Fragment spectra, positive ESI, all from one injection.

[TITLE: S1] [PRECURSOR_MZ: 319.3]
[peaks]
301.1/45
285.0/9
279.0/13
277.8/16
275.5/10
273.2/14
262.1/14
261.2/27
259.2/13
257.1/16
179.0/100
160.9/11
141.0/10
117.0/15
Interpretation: Best ion formula, uncertain: C18H39O4+. This spectrum alone may not be enough to confirm it. It comes off at 34.9 min. Energy setting: 35.

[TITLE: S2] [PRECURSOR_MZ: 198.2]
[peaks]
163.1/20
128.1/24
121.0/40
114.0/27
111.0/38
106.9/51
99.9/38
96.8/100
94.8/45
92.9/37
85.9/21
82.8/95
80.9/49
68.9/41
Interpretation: Best ion formula, uncertain: C12H24NO+. This spectrum alone may not be enough to confirm it. It comes off at 35.0 min. Energy setting: 35.

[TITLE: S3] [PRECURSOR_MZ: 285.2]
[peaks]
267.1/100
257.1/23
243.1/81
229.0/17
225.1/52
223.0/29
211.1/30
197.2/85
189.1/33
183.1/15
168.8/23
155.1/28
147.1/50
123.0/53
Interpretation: Best ion formula, uncertain: C20H29O+. This spectrum alone may not be enough to confirm it. It comes off at 35.1 min. Energy setting: 35.

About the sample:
Mass spectrometer: LTQ-FT (Thermo Fisher Scientific)
This injection: a blank or control run
Study: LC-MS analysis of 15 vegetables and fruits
